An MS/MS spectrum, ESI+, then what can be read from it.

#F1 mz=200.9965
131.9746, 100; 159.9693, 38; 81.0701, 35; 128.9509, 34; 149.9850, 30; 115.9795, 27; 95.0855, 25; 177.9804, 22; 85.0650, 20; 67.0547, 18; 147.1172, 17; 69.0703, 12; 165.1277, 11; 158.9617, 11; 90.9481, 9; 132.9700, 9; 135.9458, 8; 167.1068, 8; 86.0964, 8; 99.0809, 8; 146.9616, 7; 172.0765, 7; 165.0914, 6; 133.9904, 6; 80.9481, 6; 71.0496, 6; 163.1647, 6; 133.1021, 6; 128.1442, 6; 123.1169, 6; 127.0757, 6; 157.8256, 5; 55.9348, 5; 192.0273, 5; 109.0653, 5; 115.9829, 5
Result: Likely inorganic or metal-containing ion. Estimated probability 0.80. Elutes at 204 s.
